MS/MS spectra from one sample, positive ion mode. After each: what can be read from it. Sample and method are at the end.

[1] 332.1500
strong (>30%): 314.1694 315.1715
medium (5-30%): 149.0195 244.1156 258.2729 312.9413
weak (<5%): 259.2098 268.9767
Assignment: Ion formula probably C18H22NO5+. Much of the strong signal is not assigned to this ion. Elutes at 259 s.

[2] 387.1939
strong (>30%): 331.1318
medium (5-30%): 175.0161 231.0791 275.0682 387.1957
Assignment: Precursor loses C4H8 to 331.1318. Formula candidates: C19H32O6P+ (score 0.51, explains 100%). If right, neutral C19H31O6P, [M+H]+. Under C19H32O6P+: fragments: 331.1318 C15H24O6P+, 275.0682 C11H16O6P+, 231.0791 C10H16O4P+, 175.0161 C6H8O4P+. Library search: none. Elutes at 280 s.

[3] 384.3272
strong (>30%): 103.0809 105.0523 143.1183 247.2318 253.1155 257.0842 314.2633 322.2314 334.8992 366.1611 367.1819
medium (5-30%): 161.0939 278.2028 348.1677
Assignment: Small ions: 143.1183 C7H15N2O+. Formula: undetermined. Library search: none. Elutes at 282 s.

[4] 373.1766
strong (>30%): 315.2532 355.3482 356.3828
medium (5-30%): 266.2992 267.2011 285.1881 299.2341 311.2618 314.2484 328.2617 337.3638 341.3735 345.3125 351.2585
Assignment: Ion formula probably C20H25N2O5+. This scan alone may not settle the call. Much of the strong signal is not assigned to this ion. Elutes at 244 s.

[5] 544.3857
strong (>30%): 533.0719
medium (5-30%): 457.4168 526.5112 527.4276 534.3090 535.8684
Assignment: Ion formula probably C29H54NO8+. This scan alone may not settle the call. Much of the strong signal is not assigned to this ion. Elutes at 288 s.

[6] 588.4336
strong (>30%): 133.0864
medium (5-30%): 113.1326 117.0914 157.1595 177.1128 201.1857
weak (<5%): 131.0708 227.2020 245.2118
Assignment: Tentatively CCCCCCCCOCCOCCOCCOCCOCCOCCOCCOCCOCCOCCO (C28H58O11, [M+NH4]+). Likely class: Organooxygen compounds. Elutes at 268 s.
Chance of each structure for C28H58O11 [M+NH4]+: CCCCCCCCOCCOCCOCCOCCOCCOCCOCCOCCOCCOCCO (0.60) | CCCCC(CC)COCCOCCOCCOCCOCCOCCOCCOCCOCCOCCO (0.05) | not listed (0.35)
Peak formulas, by exact mass: m/z 245.2118 C14H29O3+ | m/z 227.2020 C14H27O2+ | m/z 201.1857 C12H25O2+ | m/z 177.1128 C8H17O4+ | m/z 157.1595 C10H21O+ | m/z 133.0864 C6H13O3+ | m/z 131.0708 C6H11O3+ | m/z 117.0914 C6H13O2+ | m/z 113.1326 C8H17+

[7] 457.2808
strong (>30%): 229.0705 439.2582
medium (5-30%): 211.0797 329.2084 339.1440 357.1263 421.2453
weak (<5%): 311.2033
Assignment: Ion formula probably C24H41O8+. This scan alone may not settle the call. Much of the strong signal is not assigned to this ion. Elutes at 286 s.

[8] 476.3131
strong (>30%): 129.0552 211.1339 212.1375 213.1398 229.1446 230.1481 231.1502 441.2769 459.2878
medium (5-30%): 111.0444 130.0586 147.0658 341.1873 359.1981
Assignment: Precursor loses NH3 to 459.2878, H2O + NH3 to 441.2769. Small ions: 147.0658 C6H11O4+, 129.0552 C6H9O3+, 111.0444 C6H7O2+. Formula: undetermined. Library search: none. Elutes at 287 s.

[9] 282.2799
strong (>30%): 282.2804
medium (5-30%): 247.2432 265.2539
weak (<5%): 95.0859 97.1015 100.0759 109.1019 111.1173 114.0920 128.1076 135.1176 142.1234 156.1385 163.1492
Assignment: Tentatively the lipid FA 18:1 amide (C18H35NO, [M+H]+). Elutes at 261 s.
Peak formulas, by exact mass: m/z 282.2804 precursor | m/z 265.2539 C18H33O+ loss of NH3 | m/z 247.2432 C18H31+ loss of H2O + NH3 | m/z 156.1385 C9H18NO+ | m/z 142.1234 C8H16NO+ | m/z 135.1176 C10H15+ | m/z 128.1076 C7H14NO+ | m/z 114.0920 C6H12NO+ | m/z 111.1173 C8H15+ | m/z 109.1019 C8H13+ | m/z 100.0759 C5H10NO+ | m/z 97.1015 C7H13+ | m/z 95.0859 C7H11+

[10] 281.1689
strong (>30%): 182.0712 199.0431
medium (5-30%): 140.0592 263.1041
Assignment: Ion formula probably C15H25N2OS+. This scan alone may not settle the call. Much of the strong signal is not assigned to this ion. Elutes at 232 s.

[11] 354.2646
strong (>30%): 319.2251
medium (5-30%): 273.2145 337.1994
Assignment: Composition C20H36NO4+; not identified further. Elutes at 240 s.

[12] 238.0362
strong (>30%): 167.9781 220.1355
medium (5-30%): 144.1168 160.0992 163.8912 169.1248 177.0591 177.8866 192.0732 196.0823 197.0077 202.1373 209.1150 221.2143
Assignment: Ion formula probably C11H12NOS2+. This scan alone may not settle the call. Much of the strong signal is not assigned to this ion. Elutes at 269 s.

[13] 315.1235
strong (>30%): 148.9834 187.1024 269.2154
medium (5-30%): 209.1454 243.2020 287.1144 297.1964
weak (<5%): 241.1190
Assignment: Ion formula probably C18H19O5+. This scan alone may not settle the call. Much of the strong signal is not assigned to this ion. Elutes at 258 s.

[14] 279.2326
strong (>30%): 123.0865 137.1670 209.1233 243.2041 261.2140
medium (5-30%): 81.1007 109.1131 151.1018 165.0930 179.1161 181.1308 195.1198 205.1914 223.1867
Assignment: Composition C18H31O2+; not identified further. This scan alone may not settle the call. Much of the strong signal is not assigned to this ion. Elutes at 257 s.

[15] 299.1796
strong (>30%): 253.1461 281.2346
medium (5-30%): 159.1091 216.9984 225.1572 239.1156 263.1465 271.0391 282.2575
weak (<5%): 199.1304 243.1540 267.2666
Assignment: Ion formula probably C15H27N2O2S+. Another ion of the same compound would help confirm this. Much of the strong signal is not assigned to this ion. Elutes at 245 s.

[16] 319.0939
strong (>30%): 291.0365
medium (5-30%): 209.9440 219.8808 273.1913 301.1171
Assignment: Ion formula probably C16H19N2OS2+. This scan alone may not settle the call. Much of the strong signal is not assigned to this ion. Elutes at 247 s.

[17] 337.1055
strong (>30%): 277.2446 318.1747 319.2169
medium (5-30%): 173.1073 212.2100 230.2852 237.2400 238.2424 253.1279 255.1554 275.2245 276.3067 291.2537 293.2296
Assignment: Small ions: 173.1073 C11H13N2+. Formula: undetermined. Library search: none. Elutes at 245 s.

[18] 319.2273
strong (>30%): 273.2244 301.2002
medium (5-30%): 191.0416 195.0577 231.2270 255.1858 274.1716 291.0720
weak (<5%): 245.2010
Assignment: Ion formula probably C20H31O3+. Much of the strong signal is not assigned to this ion. Elutes at 260 s.

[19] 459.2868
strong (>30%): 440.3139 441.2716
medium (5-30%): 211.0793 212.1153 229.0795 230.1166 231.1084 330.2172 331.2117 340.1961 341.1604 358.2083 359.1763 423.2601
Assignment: Ion formula probably C24H41O8+. What was isolated is the M+2 isotope of that ion. Elutes at 294 s.

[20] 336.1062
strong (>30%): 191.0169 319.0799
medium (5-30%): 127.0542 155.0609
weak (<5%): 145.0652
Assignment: C20H18NO2S+; most likely C20H14O2S as [M+NH4]+. No structure assigned. Likely class: Naphthalenes. Elutes at 279 s.
Chance of each structure for C20H14O2S [M+NH4]+: 2-naphthalen-2-ylsulfonylnaphthalene, O=S(=O)(c1ccc2ccccc2c1)c1ccc2ccccc2c1 (0.32) | 1-naphthalen-1-ylsulfonylnaphthalene, O=S(=O)(c1cccc2ccccc12)c1cccc2ccccc12 (0.05) | 2-naphthalen-1-ylsulfonylnaphthalene, O=S(=O)(c1ccc2ccccc2c1)c1cccc2ccccc12 (0.05) | not listed (0.58)
Peak formulas, by exact mass: m/z 319.0799 C20H15O2S+ loss of NH3 | m/z 191.0169 C10H7O2S+ | m/z 145.0652 C10H9O+ | m/z 127.0542 C10H7+

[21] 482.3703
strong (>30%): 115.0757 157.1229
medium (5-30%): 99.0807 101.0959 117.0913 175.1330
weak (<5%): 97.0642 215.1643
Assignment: C24H52NO8+; most likely C24H48O8 as [M+NH4]+. No structure assigned. Elutes at 271 s.
Chance of each structure for C24H48O8 [M+NH4]+: C=CCOCC(C)OCC(C)OCC(C)OCC(C)OCC(C)OCC(C)OCC(C)O (in silico) (0.18) | C=CCOC(C)COC(C)COC(C)COC(C)COC(C)COC(C)COC(C)CO (in silico) (0.03) | not listed (0.79)
Peak formulas, by exact mass: m/z 215.1643 C12H23O3+ | m/z 175.1330 C9H19O3+ | m/z 157.1229 C9H17O2+ | m/z 117.0913 C6H13O2+ | m/z 115.0757 C6H11O2+ | m/z 101.0959 C6H13O+ | m/z 99.0807 C6H11O+ | m/z 97.0642 C6H9O+

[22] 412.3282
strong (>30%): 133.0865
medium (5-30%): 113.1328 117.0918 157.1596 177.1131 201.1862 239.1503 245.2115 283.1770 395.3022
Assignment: Tentatively CCCCCCCCOCCOCCOCCOCCOCCOCCO (C20H42O7, [M+NH4]+). Elutes at 284 s.
Chance of each structure for C20H42O7 [M+NH4]+: CCCCCCCCOCCOCCOCCOCCOCCOCCO (0.54) | not listed (0.46)
Peak formulas, by exact mass: m/z 395.3022 C20H43O7+ loss of NH3 | m/z 283.1770 C12H27O7+ | m/z 239.1503 C10H23O6+ | m/z 201.1862 C12H25O2+ | m/z 177.1131 C8H17O4+ | m/z 157.1596 C10H21O+ | m/z 133.0865 C6H13O3+ | m/z 117.0918 C6H13O2+ | m/z 113.1328 C8H17+

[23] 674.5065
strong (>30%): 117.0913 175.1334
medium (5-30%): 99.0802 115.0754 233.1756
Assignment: Tentatively PPG (11), CC(O)COC(C)COC(C)COC(C)COC(C)COC(C)COC(C)COC(C)COC(C)COC(C)COC(C)CO (C33H68O12, [M+NH4]+). Elutes at 250 s.
Chance of each structure for C33H68O12 [M+NH4]+: PPG (11), CC(O)COC(C)COC(C)COC(C)COC(C)COC(C)COC(C)COC(C)COC(C)COC(C)COC(C)CO (0.69) | not listed (0.31)
Peak formulas, by exact mass: m/z 233.1756 C12H25O4+ | m/z 175.1334 C9H19O3+ | m/z 117.0913 C6H13O2+ | m/z 115.0754 C6H11O2+ | m/z 99.0802 C6H11O+

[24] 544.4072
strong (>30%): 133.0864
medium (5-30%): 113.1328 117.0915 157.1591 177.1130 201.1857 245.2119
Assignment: Tentatively CCCCCCCCOCCOCCOCCOCCOCCOCCOCCOCCOCCO (C26H54O10, [M+NH4]+). Likely class: Organooxygen compounds. Elutes at 271 s.
Chance of each structure for C26H54O10 [M+NH4]+: CCCCCCCCOCCOCCOCCOCCOCCOCCOCCOCCOCCO (0.55) | CCCCC(CC)COCCOCCOCCOCCOCCOCCOCCOCCOCCO (0.06) | not listed (0.39)
Peak formulas, by exact mass: m/z 245.2119 C14H29O3+ | m/z 201.1857 C12H25O2+ | m/z 177.1130 C8H17O4+ | m/z 157.1591 C10H21O+ | m/z 133.0864 C6H13O3+ | m/z 117.0915 C6H13O2+ | m/z 113.1328 C8H17+

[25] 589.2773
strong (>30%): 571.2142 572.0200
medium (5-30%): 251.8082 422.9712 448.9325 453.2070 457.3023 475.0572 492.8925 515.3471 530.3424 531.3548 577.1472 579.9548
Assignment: Composition C30H41N2O10+; not identified further. Another ion of the same compound would help confirm this. Much of the strong signal is not assigned to this ion. Elutes at 234 s.

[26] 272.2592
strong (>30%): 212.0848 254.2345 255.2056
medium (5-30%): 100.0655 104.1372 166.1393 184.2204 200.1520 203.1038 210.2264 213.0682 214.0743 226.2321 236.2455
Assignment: Ion formula probably C16H34NO2+. Much of the strong signal is not assigned to this ion. Elutes at 276 s.

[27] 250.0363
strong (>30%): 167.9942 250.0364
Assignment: C12H12NOS2+; most likely C12H11NOS2 as [M+H]+. No structure assigned. This scan alone may not settle the call. Elutes at 262 s.
Peak formulas, by exact mass: m/z 250.0364 precursor | m/z 167.9942 C7H6NS2+ loss of C5H6O

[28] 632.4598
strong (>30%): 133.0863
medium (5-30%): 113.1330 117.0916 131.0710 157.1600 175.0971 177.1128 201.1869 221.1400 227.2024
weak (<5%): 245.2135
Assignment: Tentatively CCCCCCCCOCCOCCOCCOCCOCCOCCOCCOCCOCCOCCOCCO (C30H62O12, [M+NH4]+). Elutes at 264 s.
Chance of each structure for C30H62O12 [M+NH4]+: CCCCCCCCOCCOCCOCCOCCOCCOCCOCCOCCOCCOCCOCCO (0.65) | not listed (0.35)
Peak formulas, by exact mass: m/z 221.1400 C10H21O5+ | m/z 177.1128 C8H17O4+ | m/z 175.0971 C8H15O4+ | m/z 157.1600 C10H21O+ | m/z 133.0863 C6H13O3+ | m/z 131.0710 C6H11O3+ | m/z 117.0916 C6H13O2+ | m/z 113.1330 C8H17+

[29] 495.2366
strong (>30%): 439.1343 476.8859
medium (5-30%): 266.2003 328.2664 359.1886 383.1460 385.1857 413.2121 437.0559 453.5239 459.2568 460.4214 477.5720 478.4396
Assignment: Composition C24H40KO8+; not identified further. Another ion of the same compound would help confirm this. Elutes at 292 s.

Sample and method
Species: Homo sapiens
MS platform: LTQ Orbitrap Velos
Treatment: mock infection
Material: cells
Strain: HEK293T-ACE2
Dataset: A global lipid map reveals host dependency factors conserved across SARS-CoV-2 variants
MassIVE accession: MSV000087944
